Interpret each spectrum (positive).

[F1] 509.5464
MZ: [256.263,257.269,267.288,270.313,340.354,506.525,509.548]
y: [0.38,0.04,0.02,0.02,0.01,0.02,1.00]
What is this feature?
Tentatively N-octadecylhexadecanamide, CCCCCCCCCCCCCCCCCCNC(=O)CCCCCCCCCCCCCCC or a related isomer (C34H69NO, [M+H]+). The selected precursor is its M+1 isotope peak. Elutes at 9.6 min.

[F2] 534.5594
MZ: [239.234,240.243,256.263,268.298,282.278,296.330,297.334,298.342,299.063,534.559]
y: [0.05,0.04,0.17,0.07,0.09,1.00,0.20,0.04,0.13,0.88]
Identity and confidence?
Ranked ion formulas (unconfirmed): C36H72NO+ (score 0.53, explains 43%). If C36H72NO+: main product ions: 296.330 C20H42N+, 282.278 C18H36NO+, 256.263 C16H34NO+. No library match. Elutes at 9.6 min.

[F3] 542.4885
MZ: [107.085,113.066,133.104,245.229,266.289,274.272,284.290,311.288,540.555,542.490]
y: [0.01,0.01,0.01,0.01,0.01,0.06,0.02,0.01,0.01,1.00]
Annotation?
Tentative composition C34H65NNaO2+. Another ion of the same compound would help confirm this. Elutes at 9.7 min.

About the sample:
Sample origin: Bacillus subtilis
MS platform: maXis
Study design: Bacillus subtilis EA-CB0015 morphotype strains (ML, S, T, and the combined MLDT) were compared with the wild type. Intracellular and extracellular methanol-water extracts were profiled by LC-MS/MS to see how metabolite profiles differ between morphotypes.
Sample: strain: EA-CB0015; run type: standard
Project: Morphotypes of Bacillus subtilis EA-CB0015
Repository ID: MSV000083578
